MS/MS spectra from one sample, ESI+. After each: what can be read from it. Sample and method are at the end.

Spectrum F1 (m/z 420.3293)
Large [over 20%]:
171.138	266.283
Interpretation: Tentative composition C22H46NO6+. (p = 0.65). Retention 1310 s.
Peak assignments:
  266.283 C18H36N+
  171.138 C10H19O2+

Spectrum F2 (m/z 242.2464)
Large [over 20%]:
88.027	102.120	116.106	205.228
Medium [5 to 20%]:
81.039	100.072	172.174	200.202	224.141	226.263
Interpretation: Tentative composition C15H32NO+. This scan alone may not settle the call. Much of the strong signal is not assigned to this ion. Retention 1247 s.

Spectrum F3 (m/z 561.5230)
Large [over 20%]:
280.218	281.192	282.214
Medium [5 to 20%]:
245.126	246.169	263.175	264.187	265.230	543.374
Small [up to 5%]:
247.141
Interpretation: Tentative composition C36H67N2O2+. The selected precursor is its M+2 isotope peak. Retention 1280 s.

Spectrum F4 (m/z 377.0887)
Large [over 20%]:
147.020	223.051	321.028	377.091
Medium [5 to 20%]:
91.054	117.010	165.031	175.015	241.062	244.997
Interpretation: Reads as metal adduct ion. (p = 0.66). Retention 1244 s.

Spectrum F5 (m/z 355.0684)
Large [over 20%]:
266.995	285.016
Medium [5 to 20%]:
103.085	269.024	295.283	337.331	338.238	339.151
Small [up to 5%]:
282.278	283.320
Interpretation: Reads as siloxane background ion. This scan alone may not settle the call. (p = 0.93). Retention 1239 s.

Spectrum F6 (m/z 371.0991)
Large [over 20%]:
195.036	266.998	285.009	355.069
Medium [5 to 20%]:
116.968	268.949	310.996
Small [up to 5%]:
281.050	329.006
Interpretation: Reads as siloxane background ion. (p = 0.95). Retention 1318 s.

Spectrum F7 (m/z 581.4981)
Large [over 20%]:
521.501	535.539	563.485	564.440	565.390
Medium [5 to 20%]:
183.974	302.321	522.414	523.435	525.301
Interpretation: Tentative composition C36H66N2NaO2+. This ion alone may not settle the call. Retention 1283 s.

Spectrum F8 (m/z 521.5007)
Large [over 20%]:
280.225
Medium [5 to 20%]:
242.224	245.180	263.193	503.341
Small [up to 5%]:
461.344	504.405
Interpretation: Tentative formulas, best first: C33H65N2O2+, score 0.19. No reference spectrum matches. Retention 1278 s.

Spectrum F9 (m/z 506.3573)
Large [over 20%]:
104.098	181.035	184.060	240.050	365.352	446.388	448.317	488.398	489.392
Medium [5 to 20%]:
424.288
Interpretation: Tentative composition C26H53NO6P+. This scan alone may not settle the call. Retention 1308 s.

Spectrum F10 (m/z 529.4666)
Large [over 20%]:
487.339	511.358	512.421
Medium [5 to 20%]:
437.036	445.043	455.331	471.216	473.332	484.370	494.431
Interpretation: Ion formula C32H62N2NaO2+; adduct and structure open. This ion alone may not settle the call. Much of the strong signal is not assigned to this ion. Retention 1253 s.

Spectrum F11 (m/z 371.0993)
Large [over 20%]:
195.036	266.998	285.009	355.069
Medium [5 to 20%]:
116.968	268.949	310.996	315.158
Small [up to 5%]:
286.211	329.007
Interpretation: Reads as siloxane background ion. (p = 0.95). Retention 1239 s.

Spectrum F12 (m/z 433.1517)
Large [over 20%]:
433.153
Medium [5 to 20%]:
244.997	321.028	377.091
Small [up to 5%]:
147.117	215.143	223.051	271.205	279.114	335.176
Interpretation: Neutral losses: C4H8 to 377.091, H3PO4 to 335.176. Fragments with one fitting formula: 147.117 C11H15+. Tentative formulas, best first: C24H27NaO4P+, score 0.08. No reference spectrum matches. Retention 1236 s.

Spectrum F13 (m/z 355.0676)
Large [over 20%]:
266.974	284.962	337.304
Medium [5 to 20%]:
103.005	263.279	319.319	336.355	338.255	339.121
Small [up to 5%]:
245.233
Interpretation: Reads as siloxane background ion. This scan alone may not settle the call. (p = 0.93). Retention 1321 s.

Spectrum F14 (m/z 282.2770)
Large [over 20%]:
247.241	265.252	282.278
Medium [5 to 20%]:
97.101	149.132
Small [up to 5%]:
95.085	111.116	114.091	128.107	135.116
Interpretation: Tentatively the lipid FA 18:1 amide (C18H35NO, [M+H]+). (p = 0.55). Retention 1254 s.
Peak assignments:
  282.278 C18H36NO+ (precursor)
  265.252 C18H33O+ (loss of NH3)
  247.241 C18H31+ (loss of H2O + NH3)
  149.132 C11H17+
  135.116 C10H15+
  128.107 C7H14NO+
  114.091 C6H12NO+
  111.116 C8H15+
  97.101 C7H13+
  95.085 C7H11+

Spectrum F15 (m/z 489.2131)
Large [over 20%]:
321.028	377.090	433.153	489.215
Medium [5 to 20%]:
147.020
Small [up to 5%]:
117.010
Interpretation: Neutral losses: C4H8 to 433.153. Tentative formulas, best first: C23H39O7P2+, score 0.37; C28H35NaO4P+, score 0.09. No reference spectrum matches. Retention 1245 s.

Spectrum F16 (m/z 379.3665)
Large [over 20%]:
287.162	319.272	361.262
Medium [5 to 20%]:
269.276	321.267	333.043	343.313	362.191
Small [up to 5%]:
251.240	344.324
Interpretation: Tentative composition C24H47N2O+. This scan alone may not settle the call. Much of the strong signal is not assigned to this ion. Retention 1302 s.

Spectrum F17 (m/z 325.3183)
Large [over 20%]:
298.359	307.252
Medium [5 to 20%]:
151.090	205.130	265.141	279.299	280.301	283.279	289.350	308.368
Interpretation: Tentative composition C20H41N2O+. This scan alone may not settle the call. Retention 1297 s.

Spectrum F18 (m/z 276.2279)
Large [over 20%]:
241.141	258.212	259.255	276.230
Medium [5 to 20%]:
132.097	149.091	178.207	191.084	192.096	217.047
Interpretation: Ion formula C16H31NNaO+; adduct and structure open. This ion alone may not settle the call. Much of the strong signal is not assigned to this ion. Retention 1242 s.

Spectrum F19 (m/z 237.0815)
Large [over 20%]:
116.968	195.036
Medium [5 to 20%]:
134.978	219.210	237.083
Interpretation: Likely calcium adduct ion: CaC8H21O3S+. (p = 0.93). Retention 1274 s.

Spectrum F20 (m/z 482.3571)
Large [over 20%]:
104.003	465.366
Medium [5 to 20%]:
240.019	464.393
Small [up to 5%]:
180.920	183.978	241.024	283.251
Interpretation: Ion formula C24H53NO6P+; adduct and structure open. Likely class: Glycerophospholipids. This scan alone may not settle the call. (p = 0.97). Retention 1257 s.

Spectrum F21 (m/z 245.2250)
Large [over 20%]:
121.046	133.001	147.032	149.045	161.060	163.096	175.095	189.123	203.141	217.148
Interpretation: Tentative composition C18H29+. This ion alone may not settle the call. Much of the strong signal is not assigned to this ion. Retention 1285 s.

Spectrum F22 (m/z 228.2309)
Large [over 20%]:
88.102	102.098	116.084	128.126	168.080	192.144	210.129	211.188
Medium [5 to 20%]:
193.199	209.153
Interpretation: Tentative composition C14H30NO+. This scan alone may not settle the call. Much of the strong signal is not assigned to this ion. Retention 1286 s.

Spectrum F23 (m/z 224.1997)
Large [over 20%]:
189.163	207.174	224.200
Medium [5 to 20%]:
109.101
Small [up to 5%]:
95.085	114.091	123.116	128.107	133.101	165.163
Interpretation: Tentatively the lipid FA 14:2 amide (C14H25NO, [M+H]+). (p = 0.75). Retention 1290 s.
Peak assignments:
  224.200 C14H26NO+ (precursor)
  207.174 C14H23O+ (loss of NH3)
  189.163 C14H21+ (loss of H2O + NH3)
  165.163 C12H21+ (loss of C2H5NO)
  128.107 C7H14NO+ (loss of C7H12)
  123.116 C9H15+
  114.091 C6H12NO+
  109.101 C8H13+
  95.085 C7H11+

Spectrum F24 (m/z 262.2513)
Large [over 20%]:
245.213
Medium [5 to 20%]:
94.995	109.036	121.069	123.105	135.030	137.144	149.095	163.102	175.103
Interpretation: Tentative composition C18H32N+. Retention 1292 s.

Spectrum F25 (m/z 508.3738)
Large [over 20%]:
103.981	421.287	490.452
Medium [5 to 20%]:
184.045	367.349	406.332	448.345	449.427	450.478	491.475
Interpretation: Tentative composition C26H55NO6P+. (p = 0.53). Retention 1315 s.
Peak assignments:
  406.332 C25H44NO3+

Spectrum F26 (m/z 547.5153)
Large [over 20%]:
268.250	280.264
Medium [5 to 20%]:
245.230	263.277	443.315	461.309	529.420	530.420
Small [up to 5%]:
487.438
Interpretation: Tentative formulas, best first: C35H67N2O2+, score 0.24. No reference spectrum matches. Retention 1326 s.

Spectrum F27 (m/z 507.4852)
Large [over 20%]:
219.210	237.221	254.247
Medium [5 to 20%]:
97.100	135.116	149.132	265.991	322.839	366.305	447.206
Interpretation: Ion formula C32H63N2O2+; adduct and structure open. This scan alone may not settle the call. (p = 0.94). Retention 1247 s.
Peak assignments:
  254.247 C16H32NO+
  237.221 C16H29O+
  219.210 C16H27+
  149.132 C11H17+
  135.116 C10H15+
  97.100 C7H13+

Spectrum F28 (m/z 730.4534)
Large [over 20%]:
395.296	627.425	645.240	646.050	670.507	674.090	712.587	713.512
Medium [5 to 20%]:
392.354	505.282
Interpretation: Tentative composition C40H70Cl2NO6+. This ion alone may not settle the call. Much of the strong signal is not assigned to this ion. Retention 1261 s.

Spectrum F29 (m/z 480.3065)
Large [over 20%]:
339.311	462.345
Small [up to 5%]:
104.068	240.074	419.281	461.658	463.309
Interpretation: Ion formula C23H47NO7P+; adduct and structure open. This scan alone may not settle the call. Much of the strong signal is not assigned to this ion. Retention 1234 s.

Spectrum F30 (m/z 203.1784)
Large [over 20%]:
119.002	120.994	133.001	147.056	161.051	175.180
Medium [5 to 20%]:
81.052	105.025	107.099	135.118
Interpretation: Tentative composition C15H23+. This scan alone may not settle the call. Much of the strong signal is not assigned to this ion. Retention 1296 s.

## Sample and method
Source: Homo sapiens
Acquired on: LTQ Orbitrap Velos
Treatment: MERS-CoV delta16 mutant infection
Method: lipidomics, positive mode
Material: Calu-3 2B4 cells
Time: 3 hours
Dataset: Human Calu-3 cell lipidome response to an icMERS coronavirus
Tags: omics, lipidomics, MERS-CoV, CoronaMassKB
